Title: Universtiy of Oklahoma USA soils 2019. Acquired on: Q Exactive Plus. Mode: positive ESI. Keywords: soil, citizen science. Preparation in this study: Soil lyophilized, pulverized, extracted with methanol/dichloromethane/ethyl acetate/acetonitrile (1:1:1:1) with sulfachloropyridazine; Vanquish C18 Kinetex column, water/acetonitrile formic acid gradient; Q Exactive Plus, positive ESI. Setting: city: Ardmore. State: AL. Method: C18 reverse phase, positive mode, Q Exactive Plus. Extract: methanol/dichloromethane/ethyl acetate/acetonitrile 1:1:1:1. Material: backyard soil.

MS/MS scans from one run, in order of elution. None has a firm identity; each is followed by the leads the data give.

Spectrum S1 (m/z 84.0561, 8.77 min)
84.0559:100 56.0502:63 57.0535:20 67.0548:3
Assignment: Likely formula C3H5N3 ([M+H]+, ion C3H6N3+).

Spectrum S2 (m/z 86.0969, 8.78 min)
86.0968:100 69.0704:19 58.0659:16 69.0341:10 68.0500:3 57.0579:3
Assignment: Likely formula C5H11N ([M+H]+, ion C5H12N+). Estimated probability 0.90.
Chance of each structure for C5H11N [M+H]+: Piperidine, C1CCNCC1: 0.20; 3-methylbutan-1-imine, CC(C)CC=N: 0.10; 2-methylbutan-1-imine, CCC(C)C=N: 0.04; other: 0.66
Peak assignments: m/z 86.0968 C5H12N+ (precursor); m/z 69.0704 C5H9+ loss of NH3; m/z 58.0659 C3H8N+ loss of C2H4

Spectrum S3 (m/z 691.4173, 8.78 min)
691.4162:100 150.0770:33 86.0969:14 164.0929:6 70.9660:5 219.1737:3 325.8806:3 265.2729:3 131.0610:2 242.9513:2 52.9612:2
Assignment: Small ions: 131.0610 C8H7N2+, 86.0969 C5H12N+. Formula: undetermined. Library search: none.
